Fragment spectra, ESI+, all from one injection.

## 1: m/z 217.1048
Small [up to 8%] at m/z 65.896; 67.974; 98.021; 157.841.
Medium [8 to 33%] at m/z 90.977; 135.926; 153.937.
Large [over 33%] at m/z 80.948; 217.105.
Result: Reads as inorganic or metal-containing ion. Confidence 0.80. Retention 8.8 min.

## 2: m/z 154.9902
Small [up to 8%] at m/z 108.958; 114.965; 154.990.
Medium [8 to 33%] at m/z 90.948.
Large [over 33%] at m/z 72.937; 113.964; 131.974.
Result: Reads as inorganic or metal-containing ion. Confidence 0.80. Retention 8.8 min.

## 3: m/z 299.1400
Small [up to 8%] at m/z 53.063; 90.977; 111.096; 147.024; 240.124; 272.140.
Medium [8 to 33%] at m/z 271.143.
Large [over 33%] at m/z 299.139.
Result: Likely formula C17H18N2O3 ([M+H]+, ion C17H19N2O3+). This scan alone may not settle the call. Confidence 0.74. Retention 8.8 min.
Assigned peaks: 240.124 C15H16N2O+•; 271.143 C16H19N2O2+ (loss of CO); 299.139 C17H19N2O3+ (precursor)
Ranked candidates for C17H18N2O3 [M+H]+: methyl 1-(8-formylquinolin-5-yl)piperidine-2-carboxylate, COC(=O)C1CCCCN1c1ccc(C=O)c2ncccc12: 0.08; CN(C)c1ccc2c(c1)CCC(=O)C1=C2NC(C(=O)O)C=C1: 0.04; COC(=O)C1CC2C(=O)N3Cc4ccccc4C=C3C1N2C: 0.03; not listed: 0.85

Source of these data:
Organism or sample type: Rattus
MS platform: Q Exactive
Preparation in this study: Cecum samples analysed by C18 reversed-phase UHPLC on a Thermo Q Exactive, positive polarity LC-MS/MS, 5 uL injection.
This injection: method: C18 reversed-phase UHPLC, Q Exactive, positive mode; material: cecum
Title: SEED - Rat Cecum
